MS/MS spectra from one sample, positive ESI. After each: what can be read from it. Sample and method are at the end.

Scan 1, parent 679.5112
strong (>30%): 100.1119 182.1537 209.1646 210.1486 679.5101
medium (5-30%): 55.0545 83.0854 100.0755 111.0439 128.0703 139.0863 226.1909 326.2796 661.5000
[M+H]+ of C36H66N6O6; a weak lead is O=C1CCCCC(=O)NCCCCCCNC(=O)CCCCC(=O)NCCCCCCNC(=O)CCCCC(=O)NCCCCCCN1 or something close to it. Class: Lactams. Energy setting: 27.5.
Candidates for C36H66N6O6 [M+H]+, with the chance of each: O=C1CCCCC(=O)NCCCCCCNC(=O)CCCCC(=O)NCCCCCCNC(=O)CCCCC(=O)NCCCCCCN1 (35%) | something else (65%)
Assigned peaks: 55.0545 = C4H7+ | 83.0854 = C6H11+ | 100.0755 = C5H10NO+ | 100.1119 = C6H14N+ | 111.0439 = C6H7O2+ | 128.0703 = C6H10NO2+ | 139.0863 = C7H11N2O+ | 182.1537 = C11H20NO+ | 209.1646 = C12H21N2O+ | 210.1486 = C12H20NO2+ | 226.1909 = C12H24N3O+ | 326.2796 = C18H36N3O2+ | 661.5000 = C36H65N6O5+ (H2O lost) | 679.5101 = C36H67N6O6+ (precursor)

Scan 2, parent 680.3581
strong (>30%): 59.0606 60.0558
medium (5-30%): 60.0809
By mass alone: 60.0809 C3H10N+, 59.0606 C2H7N2+. Energy setting: 27.5.

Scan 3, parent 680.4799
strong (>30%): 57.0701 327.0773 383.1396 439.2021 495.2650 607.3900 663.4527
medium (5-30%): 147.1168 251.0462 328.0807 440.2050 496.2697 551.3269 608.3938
Likely Tris(2,4-di-tert-butylphenyl)phosphate, CC(C)(C)c1ccc(OP(=O)(Oc2ccc(C(C)(C)C)cc2C(C)(C)C)Oc2ccc(C(C)(C)C)cc2C(C)(C)C)c(C(C)(C)C)c1 (C42H63O4P, [M+NH4]+). Class: Organic phosphoric acids and derivatives. Energy setting: 27.5.
Candidates for C42H63O4P [M+NH4]+, with the chance of each: Tris(2,4-di-tert-butylphenyl)phosphate, CC(C)(C)c1ccc(OP(=O)(Oc2ccc(C(C)(C)C)cc2C(C)(C)C)Oc2ccc(C(C)(C)C)cc2C(C)(C)C)c(C(C)(C)C)c1 (72%) | something else (28%)
Assigned peaks: 57.0701 = C4H9+ from *C(C)(C)C | 147.1168 = C11H15+ | 251.0462 = C12H12O4P+ | 327.0773 = C18H16O4P+ | 383.1396 = C22H24O4P+ | 439.2021 = C26H32O4P+ | 495.2650 = C30H40O4P+ | 551.3269 = C34H48O4P+ | 607.3900 = C38H56O4P+ (C4H11N lost) | 663.4527 = C42H64O4P+ (NH3 lost)

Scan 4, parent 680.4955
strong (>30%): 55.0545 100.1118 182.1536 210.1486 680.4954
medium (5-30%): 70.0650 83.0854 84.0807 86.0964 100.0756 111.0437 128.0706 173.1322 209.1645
Tentative composition C36H66N5O7+. Energy setting: 27.5.
Assigned peaks: 55.0545 = C4H7+ | 70.0650 = C4H8N+ | 83.0854 = C6H11+ | 84.0807 = C5H10N+ | 86.0964 = C5H12N+ | 100.0756 = C5H10NO+ | 100.1118 = C6H14N+ | 111.0437 = C6H7O2+ | 128.0706 = C6H10NO2+ | 173.1322 = C13H17+ | 182.1536 = C11H20NO+ | 209.1645 = C12H21N2O+ | 210.1486 = C12H20NO2+ | 680.4954 = C36H66N5O7+ (precursor)

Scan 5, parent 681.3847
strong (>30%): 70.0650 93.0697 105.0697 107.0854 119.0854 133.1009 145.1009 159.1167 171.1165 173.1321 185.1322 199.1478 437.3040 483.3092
By mass alone: 173.1321 C13H17+, 171.1165 C13H15+, 159.1167 C12H15+, 145.1009 C11H13+, 133.1009 C10H13+, 119.0854 C9H11+, 107.0854 C8H11+, 105.0697 C8H9+, 93.0697 C7H9+, 70.0650 C4H8N+. Energy setting: 27.5.

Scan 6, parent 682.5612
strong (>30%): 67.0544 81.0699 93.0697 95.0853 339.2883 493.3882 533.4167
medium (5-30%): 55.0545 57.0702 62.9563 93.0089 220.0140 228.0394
By mass alone: 95.0853 C7H11+, 93.0697 C7H9+, 81.0699 C6H9+, 67.0544 C5H7+, 57.0702 C4H9+, 55.0545 C4H7+. Energy setting: 27.5.

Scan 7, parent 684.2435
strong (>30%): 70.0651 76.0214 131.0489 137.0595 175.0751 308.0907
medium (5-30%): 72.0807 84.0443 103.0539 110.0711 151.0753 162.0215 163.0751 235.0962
By mass alone: 151.0753 C9H11O2+, 110.0711 C5H8N3+, 103.0539 C8H7+, 84.0443 C4H6NO+, 72.0807 C4H10N+, 70.0651 C4H8N+. Energy setting: 27.5.

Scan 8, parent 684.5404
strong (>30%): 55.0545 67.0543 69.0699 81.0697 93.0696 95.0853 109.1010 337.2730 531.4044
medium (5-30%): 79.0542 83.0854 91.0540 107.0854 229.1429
Tentative formulas, best first: C39H74NO8+ (score 0.87, explains 91%). The first would be C39H73NO8 as [M+H]+. Under C39H74NO8+: peaks explained: 337.2730 C21H37O3+, 229.1429 C12H21O4+, 109.1010 C8H13+, 107.0854 C8H11+, 95.0853 C7H11+, 93.0696 C7H9+, 91.0540 C7H7+, 83.0854 C6H11+, 81.0697 C6H9+, 79.0542 C6H7+, 69.0699 C5H9+, 67.0543 C5H7+, 55.0545 C4H7+. Energy setting: 27.5.

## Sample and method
Species named by the depositors: Manihot esculenta
Mass spectrometer: Q Exactive
Data set: Reference metabolome of Manihot esculenta, several tissues, redundant spectra removed
